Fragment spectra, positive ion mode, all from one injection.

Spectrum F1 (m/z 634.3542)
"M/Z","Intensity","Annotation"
"133.062","15",""
"139.073","11",""
"153.049","19",""
"164.026","13",""
"211.149","26",""
"213.163","12","C16H21+"
"214.160","14","C15H20N+"
"232.169","17","C15H22NO+"
"260.169","24",""
"261.170","7",""
"271.027","18",""
"278.178","39",""
"280.170","7","C19H22NO+"
"281.133","12",""
"315.853","14",""
"320.188","37","C19H22N5+"
"338.202","20","C12H28N5O6+"
"380.193","15","C17H26N5O5+"
"400.219","13","C17H30N5O6+"
"402.151","14",""
"402.201","7",""
"454.297","21",""
"480.305","10",""
"487.245","8",""
"503.250","11","C25H35N4O7+"
"512.301","13","C26H38N7O4+"
"514.293","10",""
"515.326","18","C28H43N4O5+"
"547.300","13",""
"552.369","16",""
"574.331","56","C28H44N7O6+ loss of C2H4O2"
"576.327","10",""
"632.376","14",""
"634.361","100","C30H48N7O8+ (precursor)"
What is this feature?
Tentative composition C30H48N7O8+. The call may need more than this one scan. Eluted at 7.0 min.

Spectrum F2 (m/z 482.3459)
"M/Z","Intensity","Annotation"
"107.046","14",""
"119.045","10",""
"121.105","11",""
"127.065","6",""
"131.087","9",""
"134.095","9","C9H12N+"
"145.097","11",""
"147.115","11","C11H15+"
"149.051","13",""
"162.124","21",""
"163.111","27","C11H15O+"
"180.138","13","C11H18NO+"
"181.090","6",""
"181.117","13",""
"190.120","41",""
"190.149","11",""
"205.889","6",""
"208.134","39","C12H18NO2+"
"208.166","8",""
"209.135","11",""
"213.085","12",""
"236.126","100","C13H18NO3+"
"237.134","18","C10H21O6+"
"252.115","5",""
"254.137","21","C13H20NO4+"
"301.142","7",""
"307.065","8",""
"311.200","16",""
"408.231","9",""
"423.271","11","C24H39O6+ loss of C3H9N"
"423.311","4","C25H43O5+ loss of C2H5NO"
"436.214","5",""
"453.174","9",""
"479.246","7",""
Which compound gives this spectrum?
C27H48NO6+; most likely C27H47NO6 as [M+H]+. No structure assigned. Another ion of the same compound would help confirm this. Eluted at 7.6 min.

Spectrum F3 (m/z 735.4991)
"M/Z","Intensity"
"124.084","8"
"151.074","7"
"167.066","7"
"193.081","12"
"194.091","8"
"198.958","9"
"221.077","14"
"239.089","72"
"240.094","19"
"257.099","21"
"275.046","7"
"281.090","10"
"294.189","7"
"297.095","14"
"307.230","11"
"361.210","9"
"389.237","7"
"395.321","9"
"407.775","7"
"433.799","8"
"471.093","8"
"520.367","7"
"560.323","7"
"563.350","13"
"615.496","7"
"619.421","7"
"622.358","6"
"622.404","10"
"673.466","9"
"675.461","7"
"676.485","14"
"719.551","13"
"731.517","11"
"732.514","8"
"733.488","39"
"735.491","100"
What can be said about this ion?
Tentative composition C40H73NaO8P+. Another ion of the same compound would help confirm this. Eluted at 9.3 min.

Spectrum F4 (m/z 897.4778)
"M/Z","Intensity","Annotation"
"107.048","20","C7H7O+"
"149.058","5","C9H9O2+"
"149.138","5",""
"163.107","10",""
"205.113","8",""
"219.171","9",""
"309.138","5",""
"353.170","6",""
"415.168","9","C30H23O2+"
"416.173","5",""
"471.235","9",""
"513.267","6",""
"563.224","100","C32H35O9+"
"564.230","29",""
"565.235","10",""
"619.287","80","C36H43O9+"
"620.285","31",""
"675.353","35","C40H51O9+"
"676.357","26",""
"677.361","7",""
"711.284","6","C41H43O11+"
"712.276","9",""
"729.293","8","C41H45O12+"
"729.339","6",""
"731.419","10","C44H59O9+"
"825.417","5","C49H61O11+ loss of C4H8O"
What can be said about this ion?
Tentative composition C53H69O12+. Eluted at 9.7 min.
Ranked candidates for C53H68O12 [M+H]+: CC(C)(C)c1cc(CCC(=O)OCC(COC(=O)CCc2ccc(O)cc2)(COC(=O)CCc2ccc(O)cc2)COC(=O)CCc2cc(C(C)(C)C)c(O)c(C(C)(C)C)c2)ccc1O (in silico) (14%); other (86%)

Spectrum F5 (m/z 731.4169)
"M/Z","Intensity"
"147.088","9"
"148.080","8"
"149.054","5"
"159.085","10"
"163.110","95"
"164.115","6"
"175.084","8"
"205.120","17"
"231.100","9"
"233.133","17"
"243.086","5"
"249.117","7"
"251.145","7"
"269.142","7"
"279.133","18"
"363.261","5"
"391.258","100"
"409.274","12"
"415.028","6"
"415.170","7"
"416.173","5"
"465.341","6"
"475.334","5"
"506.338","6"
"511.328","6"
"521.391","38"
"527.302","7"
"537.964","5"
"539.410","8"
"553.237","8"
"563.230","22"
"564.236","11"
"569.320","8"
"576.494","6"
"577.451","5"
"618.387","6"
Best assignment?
No annotation. Eluted at 9.8 min.

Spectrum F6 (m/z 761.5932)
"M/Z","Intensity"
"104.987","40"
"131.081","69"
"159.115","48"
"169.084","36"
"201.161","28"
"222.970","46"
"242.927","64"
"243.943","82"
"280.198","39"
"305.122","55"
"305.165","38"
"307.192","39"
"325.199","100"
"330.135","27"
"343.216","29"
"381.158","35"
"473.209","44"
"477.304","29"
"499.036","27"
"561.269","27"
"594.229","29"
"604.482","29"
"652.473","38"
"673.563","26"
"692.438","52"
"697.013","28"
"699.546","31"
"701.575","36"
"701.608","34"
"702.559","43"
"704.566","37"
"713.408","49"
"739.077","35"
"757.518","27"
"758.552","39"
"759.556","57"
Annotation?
Neutral losses: C2H4O2 to 701.575. By mass alone: 131.081 C5H11N2O2+. Eluted at 11.3 min.

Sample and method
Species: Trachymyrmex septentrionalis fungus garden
Instrument: maXis
Sample: method: reverse phase C18, ESI positive, maXis Q-TOF; extract: dichloromethane-methanol 2:1; latitude and longitude as deposited: 34.92 N, 79.35 W; material: fungus garden
Data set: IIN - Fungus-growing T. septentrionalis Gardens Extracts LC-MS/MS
